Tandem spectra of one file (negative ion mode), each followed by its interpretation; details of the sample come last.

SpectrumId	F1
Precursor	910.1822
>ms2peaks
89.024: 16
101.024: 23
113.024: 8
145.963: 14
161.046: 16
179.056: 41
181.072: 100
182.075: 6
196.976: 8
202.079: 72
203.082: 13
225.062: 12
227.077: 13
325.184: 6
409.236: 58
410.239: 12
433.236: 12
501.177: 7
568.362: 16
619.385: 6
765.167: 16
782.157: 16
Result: Low-mass fragments fit 161.046 C6H9O5-, 113.024 C5H5O3-, 101.024 C4H5O3-, 89.024 C3H5O3-. No formula scored well. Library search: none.

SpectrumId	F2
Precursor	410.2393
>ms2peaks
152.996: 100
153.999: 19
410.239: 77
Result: A weak lead: LPA 16:0, C19H39O7P, [M-H]-. What was isolated is the M+1 isotope of that ion. (p = 0.69).

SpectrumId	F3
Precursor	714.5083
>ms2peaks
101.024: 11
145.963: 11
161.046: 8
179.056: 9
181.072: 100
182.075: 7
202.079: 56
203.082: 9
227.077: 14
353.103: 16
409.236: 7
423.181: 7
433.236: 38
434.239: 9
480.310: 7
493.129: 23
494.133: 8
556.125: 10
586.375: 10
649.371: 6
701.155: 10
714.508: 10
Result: Best ion formula, uncertain: C39H73NO8P-.

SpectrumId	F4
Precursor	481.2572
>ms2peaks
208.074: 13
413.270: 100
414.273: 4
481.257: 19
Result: Best ion formula, uncertain: C27H38NaO6-. This ion alone may not settle the call. (p = 0.67).
Peaks:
- 208.074 = C11H12O4-•
- 413.270 = C26H37O4- loss of CHNaO2
- 481.257 = precursor

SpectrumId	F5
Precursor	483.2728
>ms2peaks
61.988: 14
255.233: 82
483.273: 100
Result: Best ion formula, uncertain: C22H44O9P-. Likely class: Glycerophospholipids. A better scan would help confirm this. (p = 0.81).
Peaks:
- 255.233 = C16H31O2-
- 483.273 = precursor

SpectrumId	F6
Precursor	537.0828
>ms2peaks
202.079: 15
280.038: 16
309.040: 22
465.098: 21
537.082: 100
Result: Best ion formula, uncertain: C30H17O10-. (p = 0.89).
Peaks:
- 309.040 = C17H9O6-
- 465.098 = C28H17O7- loss of C2O3
- 537.082 = precursor

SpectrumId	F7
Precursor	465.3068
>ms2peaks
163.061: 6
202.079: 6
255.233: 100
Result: The ion is C23H45O9-. (p = 0.99).
Peaks:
- 163.061 = C6H11O5-
- 255.233 = C16H31O2-

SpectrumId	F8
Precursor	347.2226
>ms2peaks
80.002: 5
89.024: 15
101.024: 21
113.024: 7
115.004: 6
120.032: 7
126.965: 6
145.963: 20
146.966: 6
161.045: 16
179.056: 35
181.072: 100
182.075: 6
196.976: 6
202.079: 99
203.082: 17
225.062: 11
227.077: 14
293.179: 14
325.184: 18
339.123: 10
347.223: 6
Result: Best ion formula, uncertain: C21H31O4-. Much of the strong signal is not assigned to this ion.

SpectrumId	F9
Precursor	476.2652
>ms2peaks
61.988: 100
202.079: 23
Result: Best ion formula, uncertain: C26H38NO7-. (p = 0.83).

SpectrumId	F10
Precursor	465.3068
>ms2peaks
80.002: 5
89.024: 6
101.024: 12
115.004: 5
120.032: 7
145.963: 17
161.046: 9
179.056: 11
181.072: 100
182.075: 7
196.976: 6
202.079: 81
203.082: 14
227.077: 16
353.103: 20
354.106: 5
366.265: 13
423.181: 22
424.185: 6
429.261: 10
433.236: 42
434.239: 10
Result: The ion is C23H45O9-. A better scan would help confirm this.

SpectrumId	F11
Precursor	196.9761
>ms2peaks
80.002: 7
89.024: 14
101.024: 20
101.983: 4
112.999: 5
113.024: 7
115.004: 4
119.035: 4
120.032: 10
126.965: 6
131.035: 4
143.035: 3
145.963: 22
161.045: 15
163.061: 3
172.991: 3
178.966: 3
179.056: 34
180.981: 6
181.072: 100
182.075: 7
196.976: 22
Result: The ion is C4H5O7S-. A better scan would help confirm this. Much of the strong signal is not assigned to this ion.

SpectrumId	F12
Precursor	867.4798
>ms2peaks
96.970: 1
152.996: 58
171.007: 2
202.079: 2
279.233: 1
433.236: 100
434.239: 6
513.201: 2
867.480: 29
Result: Best ion formula, uncertain: C42H77O14P2-. (p = 0.78).
Peaks:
- 152.996 = C3H6O5P-
- 433.236 = C21H38O7P-
- 867.480 = precursor

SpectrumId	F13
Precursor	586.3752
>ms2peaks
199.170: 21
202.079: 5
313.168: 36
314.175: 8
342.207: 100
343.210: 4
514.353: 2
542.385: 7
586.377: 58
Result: Tentative formulas, best first: C34H52NO7-, score 0.84. If right, neutral C34H53NO7, [M-H]-. Under C34H52NO7-: peaks explained: 542.385 C33H52NO5-, 342.207 C21H28NO3-, 199.170 C12H23O2-. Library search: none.

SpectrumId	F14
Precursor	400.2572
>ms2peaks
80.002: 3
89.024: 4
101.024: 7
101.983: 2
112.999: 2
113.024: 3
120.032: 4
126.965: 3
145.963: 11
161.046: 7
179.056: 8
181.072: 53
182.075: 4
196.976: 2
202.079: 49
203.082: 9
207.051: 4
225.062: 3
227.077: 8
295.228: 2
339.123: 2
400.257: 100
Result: The ion is C25H35O4-. What was isolated is the M+1 isotope of that ion.

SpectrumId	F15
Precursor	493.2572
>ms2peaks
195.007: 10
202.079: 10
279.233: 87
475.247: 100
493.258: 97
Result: C23H42O9P-; most likely C23H43O9P as [M-H]-. No structure assigned. (p = 0.87).
Structure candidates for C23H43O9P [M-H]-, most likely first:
- CCCCCC=CCC=CCCCCCCCC(=O)OCC(O)COP(=O)(O)OCC(O)O (in silico) 0.14
- CCCCCC=CCC=CCCCCCCCC(=O)OC(C(O)CO)C(O)COP(=O)(O)O (in silico) 0.04
- none of these 0.82
Peaks:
- 195.007 = C5H8O6P-
- 279.233 = C18H31O2-
- 475.247 = C23H40O8P- loss of H2O
- 493.258 = precursor

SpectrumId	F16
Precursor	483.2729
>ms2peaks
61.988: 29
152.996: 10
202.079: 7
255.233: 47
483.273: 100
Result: Best ion formula, uncertain: C22H44O9P-. Likely class: Glycerophospholipids. (p = 0.82).
Peaks:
- 152.996 = C3H6O5P-
- 255.233 = C16H31O2-
- 483.273 = precursor

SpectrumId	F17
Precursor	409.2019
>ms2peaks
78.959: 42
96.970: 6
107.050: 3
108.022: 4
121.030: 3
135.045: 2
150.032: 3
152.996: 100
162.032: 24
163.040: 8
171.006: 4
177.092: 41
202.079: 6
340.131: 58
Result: C25H29O5-; most likely C25H30O5 as [M-H]-. No structure assigned. Much of the strong signal is not assigned to this ion.

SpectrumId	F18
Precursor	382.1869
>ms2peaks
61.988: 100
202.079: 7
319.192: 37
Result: Best ion formula, uncertain: C19H28NO7-. (p = 0.89).

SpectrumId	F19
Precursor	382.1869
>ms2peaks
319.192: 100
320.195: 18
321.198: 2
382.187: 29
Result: Best ion formula, uncertain: C19H28NO7-.

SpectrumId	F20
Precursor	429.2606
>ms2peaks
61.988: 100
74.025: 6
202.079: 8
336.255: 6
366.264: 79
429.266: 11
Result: Tentative formulas, best first: C21H37N2O7-, score 0.81. Under C21H37N2O7-: assigned ions: 336.255 C20H34NO3-, 74.025 C2H4NO2-. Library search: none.

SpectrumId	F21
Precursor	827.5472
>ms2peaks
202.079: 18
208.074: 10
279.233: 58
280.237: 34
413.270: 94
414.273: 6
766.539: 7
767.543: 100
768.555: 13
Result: Best ion formula, uncertain: C52H75O8-. This ion alone may not settle the call. (p = 0.70).
Peaks:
- 279.233 = C18H31O2-
- 413.270 = C26H37O4-

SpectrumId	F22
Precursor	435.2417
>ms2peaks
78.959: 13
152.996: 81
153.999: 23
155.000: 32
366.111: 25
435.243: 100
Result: A weak lead: LPA 18:2, C21H39O7P, [M-H]-. What was isolated is the M+2 isotope of that ion. (p = 0.58).
